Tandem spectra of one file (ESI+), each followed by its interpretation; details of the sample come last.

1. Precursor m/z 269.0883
Strong (>30%): 137.0460 [C5H5N4O+ (C5H8O4 lost)]
Medium (5-30%): 136.0620
Weak (<5%): 110.0715
Identity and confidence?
Likely Inosine, O=c1nc[nH]c2c1ncn2C1OC(CO)C(O)C1O (C10H12N4O5, [M+H]+). RT 188 s.
Structure candidates for C10H12N4O5 [M+H]+, most likely first: Inosine, O=c1nc[nH]c2c1ncn2C1OC(CO)C(O)C1O: 78%; not listed: 22%

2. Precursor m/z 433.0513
Strong (>30%): 98.9843 [H4O4P+] / 243.0269 [C6H12O8P+ (C3H11O7P lost)]
Medium (5-30%): 85.0287 [C4H5O2+] / 109.0286 [C6H5O2+] / 127.0391 [C6H7O3+] / 145.0498 [C6H9O4+] / 173.0208 [C3H10O6P+] / 225.0162 [C6H10O7P+]
Weak (<5%): 81.0338 [C5H5O+] / 261.0377 [C6H14O9P+ (C3H9O6P lost)]
Identity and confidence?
Tentative composition C9H23O15P2+. This ion alone may not settle the call. RT 250 s.

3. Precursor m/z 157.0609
Strong (>30%): 111.0554 [C5H7N2O+ (CH2O2 lost)]
Medium (5-30%): 82.0528 / 83.0606 [C4H7N2+ (C2H2O3 lost)] / 110.0715 / 111.0748 / 157.0611 [C6H9N2O3+ precursor]
What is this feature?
Likely O=C(O)C(O)Cc1c[nH]cn1 (C6H8N2O3, [M+H]+). RT 66 s.
Structure candidates for C6H8N2O3 [M+H]+, most likely first: O=C(O)C(O)Cc1c[nH]cn1: 79%; not listed: 21%

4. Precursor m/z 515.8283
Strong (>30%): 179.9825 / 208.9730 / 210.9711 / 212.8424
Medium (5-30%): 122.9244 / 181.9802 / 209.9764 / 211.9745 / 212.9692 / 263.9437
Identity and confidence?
Likely inorganic or metal-containing ion. RT 63 s.

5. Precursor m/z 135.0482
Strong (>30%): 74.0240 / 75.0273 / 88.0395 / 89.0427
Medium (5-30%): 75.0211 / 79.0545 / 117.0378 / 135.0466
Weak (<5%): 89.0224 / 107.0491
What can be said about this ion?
The ion is C4H8NO4+. What was isolated is the M+1 isotope of that ion. RT 90 s.

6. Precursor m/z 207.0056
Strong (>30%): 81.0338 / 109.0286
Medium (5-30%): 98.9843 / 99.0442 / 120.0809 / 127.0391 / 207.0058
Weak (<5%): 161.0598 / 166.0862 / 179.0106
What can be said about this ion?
Mass differences fit HPO3 to 127.0391, H3PO4 to 109.0286. Ranked ion formulas (unconfirmed): C6H8O6P+ (score 0.61, explains 67%); C8H8KO4+ (score 0.19, explains 73%). If right, neutral C6H7O6P, [M+H]+. Under C6H8O6P+: peaks explained: 127.0391 C6H7O3+, 109.0286 C6H5O2+, 99.0442 C5H7O2+, 98.9843 H4O4P+, 81.0338 C5H5O+. RT 231 s.

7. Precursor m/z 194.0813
Strong (>30%): 105.0336 [C7H5O+ (C3H7NO2 lost)] / 106.0369 / 135.0441 [C8H7O2+ (C2H5NO lost)] / 166.0865 [C9H12NO2+ (CO lost)] / 176.1072 / 177.1107 / 194.0815 [C10H12NO3+ precursor]
Medium (5-30%): 72.0811 / 87.0442 [C4H7O2+ (C6H5NO lost)] / 108.0445 [C6H6NO+ (C4H6O2 lost)]
Which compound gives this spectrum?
Likely formula C10H11NO3 ([M+H]+, ion C10H12NO3+). RT 311 s.
Structure candidates for C10H11NO3 [M+H]+, most likely first: Betamipron, O=C(O)CCNC(=O)c1ccccc1: 17%; N-Benzoyl-DL-alanine, CC(NC(=O)c1ccccc1)C(=O)O: 6%; not listed: 77%

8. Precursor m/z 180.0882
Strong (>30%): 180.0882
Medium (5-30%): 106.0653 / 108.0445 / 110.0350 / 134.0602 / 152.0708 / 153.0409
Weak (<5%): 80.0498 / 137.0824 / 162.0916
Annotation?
Tentatively CN(C)c1nc2nc[nH]c2c(=O)[nH]1 or a related isomer (C7H9N5O, [M+H]+). RT 179 s.

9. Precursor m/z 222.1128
Strong (>30%): 91.0543 [C7H7+ (C5H9NO3 lost)] / 119.0493 [C8H7O+ (C4H9NO2 lost)] / 135.0442 [C8H7O2+ (C4H9NO lost)] / 178.1229 [C11H16NO+ (CO2 lost)] / 222.1130 [C12H16NO3+ precursor]
Medium (5-30%): 159.0638 / 163.0393 [C9H7O3+ (C3H9N lost)] / 176.0900 / 177.0743 / 205.0692
What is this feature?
Likely formula C12H15NO3 ([M+H]+, ion C12H16NO3+). RT 161 s.

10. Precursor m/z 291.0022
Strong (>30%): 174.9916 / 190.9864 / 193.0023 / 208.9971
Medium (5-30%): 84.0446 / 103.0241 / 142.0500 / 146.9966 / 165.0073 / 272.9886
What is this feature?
Small ions: 142.0500 C6H8NO3+, 84.0446 C4H6NO+. RT 140 s.

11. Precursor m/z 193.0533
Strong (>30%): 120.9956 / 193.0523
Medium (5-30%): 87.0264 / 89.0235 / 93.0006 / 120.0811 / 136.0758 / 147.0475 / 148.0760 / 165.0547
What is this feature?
Mass differences fit CH2O2 to 147.0475. Small ions: 89.0235 C3H5O3+. RT 245 s.

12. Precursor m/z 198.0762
Strong (>30%): 86.0966 / 112.0394 [C5H6NO2+ (C4H6O2 lost)] / 139.0156 / 180.0658 [C9H10NO3+ (H2O lost)] / 198.0762 [C9H12NO4+ precursor]
Medium (5-30%): 70.0655 [C4H8N+ (C5H4O4 lost)] / 87.0442 [C4H7O2+ (C5H5NO2 lost)] / 110.0602 [C6H8NO+ (C3H4O3 lost)] / 112.9999 / 163.0392 [C9H7O3+ (H2O + NH3 lost)]
Best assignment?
Likely formula C9H11NO4 ([M+H]+, ion C9H12NO4+). RT 73 s.

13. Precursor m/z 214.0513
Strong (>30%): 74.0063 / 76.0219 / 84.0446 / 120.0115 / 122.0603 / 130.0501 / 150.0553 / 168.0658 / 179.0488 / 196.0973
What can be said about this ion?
Unassigned. RT 89 s.

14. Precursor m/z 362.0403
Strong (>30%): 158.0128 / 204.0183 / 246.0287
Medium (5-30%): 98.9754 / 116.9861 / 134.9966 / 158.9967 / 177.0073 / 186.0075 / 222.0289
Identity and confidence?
Mass differences fit C6H8O6 to 186.0075. RT 175 s.

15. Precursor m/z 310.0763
Strong (>30%): 120.0809 [C8H10N+ (C2H6O10 lost)] / 122.0602 [C7H8NO+ (C3H8O9 lost)] / 166.0502 [C8H8NO3+ (C2H8O7 lost)] / 194.0450 [C9H8NO4+ (CH8O6 lost)] / 212.0556 [C9H10NO5+ (CH6O5 lost)] / 274.0559 [C10H12NO8+ (2 H2O lost)] / 292.0659 [C10H14NO9+ (H2O lost)] / 292.1180
Medium (5-30%): 97.0285 [C5H5O2+] / 210.0401 [C9H8NO5+ (CH8O5 lost)]
Annotation?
Tentative composition C10H16NO10+. RT 220 s.
Structure candidates for C10H15NO10 [M+H]+, most likely first: O=C(O)CC(NC(=O)C1OC(O)C(O)C(O)C1O)C(=O)O (in silico): 15%; not listed: 85%

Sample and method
Organism or sample type: Solanum lycopersicum
Acquired on: Q Exactive
Extract: methanol-water (1:1)
Material: Endocarp
Method: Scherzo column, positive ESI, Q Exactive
Project: Tomato Endophyte Positive Mode
Repository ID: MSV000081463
